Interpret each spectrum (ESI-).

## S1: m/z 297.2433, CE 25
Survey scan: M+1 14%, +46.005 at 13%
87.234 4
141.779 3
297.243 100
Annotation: Ion formula probably C18H33O3-. This scan alone may not settle the call. It comes off at 15.3 min.

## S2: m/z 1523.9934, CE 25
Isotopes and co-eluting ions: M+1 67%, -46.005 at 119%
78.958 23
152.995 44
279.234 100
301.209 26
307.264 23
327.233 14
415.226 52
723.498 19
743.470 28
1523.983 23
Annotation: Ion formula probably C87H145O17P2-. This scan alone may not settle the call. (p = 0.74). It comes off at 15.3 min.
Peak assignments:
1523.983 C87H145O17P2- (precursor)
415.226 C21H36O6P-
327.233 C22H31O2-
307.264 C20H35O2-
279.234 C18H31O2-
152.995 C3H6O5P-

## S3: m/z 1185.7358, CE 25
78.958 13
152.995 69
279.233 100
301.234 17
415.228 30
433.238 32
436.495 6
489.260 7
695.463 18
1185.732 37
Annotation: C63H111O16P2-; most likely C63H112O16P2 as [M-H]-. No structure assigned. (p = 0.74). It comes off at 15.2 min.
Candidates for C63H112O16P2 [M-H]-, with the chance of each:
CCCCCC=CCC=CCCCCCCCC(=O)OCC(O)COP(=O)(O)OCC(O)COP(=O)(O)OCC(COC(=O)CCCCCCCC=CCC=CCCCCC)OC(=O)CCCCCCCC=CCC=CCCCCC (0.43)
1,2,2'-trilinoleoyl-,1'-monolysocardiolipin, CCCCCC=CCC=CCCCCCCCC(=O)OCC(COP(=O)(O)OCC(O)COP(=O)(O)OCC(CO)OC(=O)CCCCCCCC=CCC=CCCCCC)OC(=O)CCCCCCCC=CCC=CCCCCC (0.15)
something else (0.42)
Peak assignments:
1185.732 C63H111O16P2- (precursor)
695.463 C32H73O11P2-
489.260 C38H33-
433.238 C28H33O4-
415.228 C28H31O3-
279.233 C18H31O2-
152.995 C3H6O5P-

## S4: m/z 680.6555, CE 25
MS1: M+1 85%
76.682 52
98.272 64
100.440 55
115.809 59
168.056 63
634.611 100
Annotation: Ion formula probably C43H86NO4-. This scan alone may not settle the call. Much of the strong signal is not assigned to this ion. It comes off at 15.2 min.

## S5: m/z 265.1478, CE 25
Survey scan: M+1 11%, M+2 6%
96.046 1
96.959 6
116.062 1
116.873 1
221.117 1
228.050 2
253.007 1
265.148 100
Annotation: Reads as inorganic or metal-containing ion. This scan alone may not settle the call. (p = 0.78). It comes off at 15.0 min.

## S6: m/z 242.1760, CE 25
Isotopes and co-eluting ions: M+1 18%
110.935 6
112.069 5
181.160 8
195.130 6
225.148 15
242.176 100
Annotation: Ion formula probably C13H24NO3-. It comes off at 15.0 min.

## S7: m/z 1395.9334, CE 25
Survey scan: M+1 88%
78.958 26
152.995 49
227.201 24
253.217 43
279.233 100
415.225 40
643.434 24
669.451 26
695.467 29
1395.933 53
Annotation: Ion formula probably C77H137O17P2-. (p = 0.53). It comes off at 15.0 min.
Peak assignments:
1395.933 C77H137O17P2- (precursor)
415.225 C21H36O6P-
279.233 C18H31O2-
253.217 C16H29O2-
227.201 C14H27O2-
152.995 C3H6O5P-

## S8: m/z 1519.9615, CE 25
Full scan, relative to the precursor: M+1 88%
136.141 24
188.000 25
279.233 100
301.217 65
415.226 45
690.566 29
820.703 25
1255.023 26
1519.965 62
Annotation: Ion formula probably C87H141O17P2-. This scan alone may not settle the call. (p = 0.70). It comes off at 15.2 min.
Peak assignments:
1519.965 C87H141O17P2- (precursor)
415.226 C21H36O6P-
301.217 C20H29O2-
279.233 C18H31O2-

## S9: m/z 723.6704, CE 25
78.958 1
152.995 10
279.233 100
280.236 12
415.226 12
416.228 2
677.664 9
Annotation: Composition C45H88NO5-; not identified further. Likely class: Sphingolipids. What was isolated is the M+1 isotope of that ion. (p = 0.93) The spectrum may be mixed. It comes off at 15.2 min.

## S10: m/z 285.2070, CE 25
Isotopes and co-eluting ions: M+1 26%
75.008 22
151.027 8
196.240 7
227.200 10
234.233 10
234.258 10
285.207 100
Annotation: Composition C16H29O4-; not identified further. This scan alone may not settle the call. It comes off at 15.2 min.

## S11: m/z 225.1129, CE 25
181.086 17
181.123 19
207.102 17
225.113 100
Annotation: C12H17O4-; most likely C12H18O4 as [M-H]-. No structure assigned. (p = 0.87). It comes off at 15.3 min.
Peak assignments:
225.113 C12H17O4- (precursor)
207.102 C12H15O3- loss of H2O
181.123 C11H17O2- loss of CO2
181.086 C10H13O3- loss of C2H4O

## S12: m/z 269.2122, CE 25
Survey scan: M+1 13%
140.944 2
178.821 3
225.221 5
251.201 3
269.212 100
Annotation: Composition C16H29O3-; not identified further. This scan alone may not settle the call. It comes off at 15.3 min.

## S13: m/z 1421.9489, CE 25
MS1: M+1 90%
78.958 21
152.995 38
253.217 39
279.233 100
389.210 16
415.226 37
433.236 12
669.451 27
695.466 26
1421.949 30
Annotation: C79H139O17P2-; most likely C79H140O17P2 as [M-H]-. No structure assigned. Likely class: Glycerophospholipids. (p = 0.73). It comes off at 15.0 min.
Peak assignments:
1421.949 C79H139O17P2- (precursor)
433.236 C21H38O7P-
415.226 C21H36O6P-
389.210 C19H34O6P-
279.233 C18H31O2-
253.217 C16H29O2-
152.995 C3H6O5P-

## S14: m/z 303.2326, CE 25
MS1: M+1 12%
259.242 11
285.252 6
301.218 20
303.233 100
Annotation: Composition C20H31O2-; not identified further. This scan alone may not settle the call. It comes off at 15.3 min.

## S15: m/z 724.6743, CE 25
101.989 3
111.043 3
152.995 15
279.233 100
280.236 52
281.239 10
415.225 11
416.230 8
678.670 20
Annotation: Ion formula probably C45H88NO5-. What was isolated is the M+2 isotope of that ion. The spectrum may be mixed. It comes off at 15.2 min.

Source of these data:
Organism or sample type: Mus musculus
Instrument: Thermo Q Exactive Plus Orbitrap
Sample: genotype: wild type; material: liver; treatment: 24 h fasting then N-acetylcysteine; time: 3 h NAC; method: negative mode, reversed phase C18; chromatography: Reversed phase; ACQUITY UPLC CSH C18 (100 x 2.1mm,1.7um)
Title: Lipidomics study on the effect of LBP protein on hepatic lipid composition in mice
